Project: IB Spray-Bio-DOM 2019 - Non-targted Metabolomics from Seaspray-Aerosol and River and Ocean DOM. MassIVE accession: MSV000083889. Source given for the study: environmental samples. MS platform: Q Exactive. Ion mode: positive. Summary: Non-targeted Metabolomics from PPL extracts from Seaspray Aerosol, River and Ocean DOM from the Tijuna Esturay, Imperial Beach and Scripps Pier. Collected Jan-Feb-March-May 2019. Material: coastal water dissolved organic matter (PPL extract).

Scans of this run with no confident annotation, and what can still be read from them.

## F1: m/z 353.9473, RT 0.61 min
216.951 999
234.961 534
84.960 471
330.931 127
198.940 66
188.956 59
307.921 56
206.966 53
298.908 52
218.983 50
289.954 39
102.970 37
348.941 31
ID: Likely inorganic or metal-containing ion.

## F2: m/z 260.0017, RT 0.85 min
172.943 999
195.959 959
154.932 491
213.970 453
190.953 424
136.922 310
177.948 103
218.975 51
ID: Likely inorganic or metal-containing ion.

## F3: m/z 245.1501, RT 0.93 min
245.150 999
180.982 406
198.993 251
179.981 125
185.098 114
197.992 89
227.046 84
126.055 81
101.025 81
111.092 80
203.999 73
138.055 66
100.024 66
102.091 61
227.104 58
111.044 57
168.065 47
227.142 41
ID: Low-mass fragments fit 126.055 C6H8NO2+, 111.092 C6H11N2+, 111.044 C6H7O2+, 102.091 C5H12NO+.

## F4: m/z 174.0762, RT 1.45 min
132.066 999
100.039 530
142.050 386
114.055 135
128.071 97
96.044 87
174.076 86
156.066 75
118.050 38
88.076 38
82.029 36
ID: C7H12NO4+; most likely C7H11NO4 as [M+H]+. No structure assigned.
Fragment ions: m/z 96.044 C5H6NO+ (loss of C2H6O3) | m/z 100.039 C4H6NO2+ (loss of C3H6O2) | m/z 114.055 C5H8NO2+ (loss of C2H4O2) | m/z 128.071 C6H10NO2+ (loss of CH2O2) | m/z 132.066 C5H10NO3+ (loss of C2H2O) | m/z 142.050 C6H8NO3+ (loss of CH4O) | m/z 156.066 C7H10NO3+ (loss of H2O) | m/z 174.076 C7H12NO4+ precursor

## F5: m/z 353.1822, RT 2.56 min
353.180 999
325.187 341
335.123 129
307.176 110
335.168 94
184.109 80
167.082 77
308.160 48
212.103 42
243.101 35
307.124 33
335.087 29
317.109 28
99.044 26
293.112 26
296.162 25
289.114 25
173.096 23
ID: Mass differences fit CO to 325.187, CH2O2 to 307.176. Low-mass fragments fit 167.082 C8H11N2O2+, 99.044 C5H7O2+.

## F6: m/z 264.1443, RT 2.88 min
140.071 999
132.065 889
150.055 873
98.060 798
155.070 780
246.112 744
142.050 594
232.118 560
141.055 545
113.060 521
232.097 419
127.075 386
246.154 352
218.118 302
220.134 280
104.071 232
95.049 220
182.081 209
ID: C11H22NO6+; most likely C11H21NO6 as [M+H]+. No structure assigned.
Fragment ions: m/z 95.049 C6H7O+ (loss of C5H15NO5) | m/z 98.060 C5H8NO+ (loss of C6H14O5) | m/z 104.071 C4H10NO2+ (loss of C7H12O4) | m/z 113.060 C6H9O2+ (loss of C5H13NO4) | m/z 127.075 C7H11O2+ (loss of C4H11NO4) | m/z 132.065 C5H10NO3+ (loss of C6H12O3) | m/z 140.071 C7H10NO2+ (loss of C4H12O4) | m/z 141.055 C7H9O3+ (loss of C4H13NO3) | m/z 142.050 C6H8NO3+ (loss of C5H14O3) | m/z 150.055 C8H8NO2+ (loss of C3H14O4) | m/z 155.070 C8H11O3+ (loss of C3H11NO3) | m/z 182.081 C9H12NO3+ (loss of C2H10O3) | m/z 232.118 C10H18NO5+ (loss of CH4O)

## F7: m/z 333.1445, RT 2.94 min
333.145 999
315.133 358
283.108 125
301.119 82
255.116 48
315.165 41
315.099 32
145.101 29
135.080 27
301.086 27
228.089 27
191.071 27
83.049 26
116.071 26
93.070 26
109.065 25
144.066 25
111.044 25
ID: C17H21N2O5+; most likely C17H20N2O5 as [M+H]+. No structure assigned.

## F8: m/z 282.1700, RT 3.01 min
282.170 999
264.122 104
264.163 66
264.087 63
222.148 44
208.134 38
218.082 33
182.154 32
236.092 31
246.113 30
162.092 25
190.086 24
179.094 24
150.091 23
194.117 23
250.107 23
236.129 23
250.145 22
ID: Tentative composition C15H24NO4+.

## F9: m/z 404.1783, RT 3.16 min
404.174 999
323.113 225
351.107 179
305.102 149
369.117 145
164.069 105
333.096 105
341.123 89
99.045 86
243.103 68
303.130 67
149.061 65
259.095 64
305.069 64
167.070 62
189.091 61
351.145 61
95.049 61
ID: Low-mass fragments fit 99.045 C5H7O2+, 95.049 C6H7O+.

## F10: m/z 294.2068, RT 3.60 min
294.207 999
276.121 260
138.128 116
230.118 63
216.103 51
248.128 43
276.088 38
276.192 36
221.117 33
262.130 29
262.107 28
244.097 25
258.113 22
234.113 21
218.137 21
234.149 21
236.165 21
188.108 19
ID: Composition C17H28NO3+; not identified further.

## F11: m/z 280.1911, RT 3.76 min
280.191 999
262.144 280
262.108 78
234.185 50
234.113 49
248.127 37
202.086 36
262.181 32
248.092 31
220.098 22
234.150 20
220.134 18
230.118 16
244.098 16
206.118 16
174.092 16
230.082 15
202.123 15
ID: Tentative composition C16H26NO3+.

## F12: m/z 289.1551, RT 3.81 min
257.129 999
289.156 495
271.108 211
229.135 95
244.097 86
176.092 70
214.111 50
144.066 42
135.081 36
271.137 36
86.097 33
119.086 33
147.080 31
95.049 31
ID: Tentatively COC(=O)c1ccc(C)cc1C1=NC(C)(C(C)C)C(=O)N1 (C16H20N2O3, [M+H]+).
Ranked candidates for C16H20N2O3 [M+H]+: COC(=O)c1ccc(C)cc1C1=NC(C)(C(C)C)C(=O)N1 0.58 | Imazamethabenz methyl (meta), COC(=O)c1cc(C)ccc1C1=NC(C)(C(C)C)C(=O)N1 0.16 | Rollipyrrole, C=CC1=C(C)C(=O)NC1(C=C1NC(=O)C(CC)=C1C)OC 0.06 | CCC1=C(C)C(=O)NC1=Cc1[nH]c(C)c(C(=O)OC)c1C 0.04 | something else 0.16
Fragment ions: m/z 144.066 C6H10NO3+ (loss of C10H11N) | m/z 229.135 C14H17N2O+ (loss of C2H4O2) | m/z 244.097 C14H14NO3+ (loss of C2H7N) | m/z 257.129 C15H17N2O2+ (loss of CH4O) | m/z 289.156 C16H21N2O3+ precursor

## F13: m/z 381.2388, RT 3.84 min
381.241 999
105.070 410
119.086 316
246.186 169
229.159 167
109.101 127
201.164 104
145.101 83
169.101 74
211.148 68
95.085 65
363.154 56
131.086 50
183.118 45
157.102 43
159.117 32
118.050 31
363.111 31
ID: Candidate ion formulas, none certain: C20H33N2O5+ (score 0.44, explains 70%). Low-mass fragments fit 159.117 C12H15+, 145.101 C11H13+, 131.086 C10H11+, 119.086 C9H11+, 118.050 C4H8NO3+, 109.101 C8H13+, 105.070 C8H9+, 95.085 C7H11+.

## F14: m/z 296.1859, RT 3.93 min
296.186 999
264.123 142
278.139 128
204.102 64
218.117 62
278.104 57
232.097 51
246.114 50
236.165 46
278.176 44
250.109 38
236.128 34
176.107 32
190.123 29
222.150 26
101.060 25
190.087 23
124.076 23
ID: Composition C16H26NO4+; not identified further. Another ion of the same compound would help confirm this.

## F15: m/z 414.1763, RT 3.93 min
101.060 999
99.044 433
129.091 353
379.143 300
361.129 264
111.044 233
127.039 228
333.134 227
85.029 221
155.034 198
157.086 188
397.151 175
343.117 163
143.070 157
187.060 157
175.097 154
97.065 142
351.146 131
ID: C19H28NO9+; most likely C19H24O9 as [M+NH4]+. No structure assigned.
Fragment ions: m/z 85.029 C4H5O2+ | m/z 97.065 C6H9O+ | m/z 99.044 C5H7O2+ | m/z 101.060 C5H9O2+ | m/z 111.044 C6H7O2+ | m/z 127.039 C6H7O3+ | m/z 129.091 C7H13O2+ | m/z 143.070 C7H11O3+ | m/z 155.034 C7H7O4+ | m/z 157.086 C8H13O3+ | m/z 175.097 C8H15O4+ | m/z 187.060 C8H11O5+ | m/z 333.134 C18H21O6+ (loss of CH7NO3) | m/z 343.117 C19H19O6+ (loss of H9NO3) | m/z 361.129 C19H21O7+ (loss of 2 H2O + NH3)
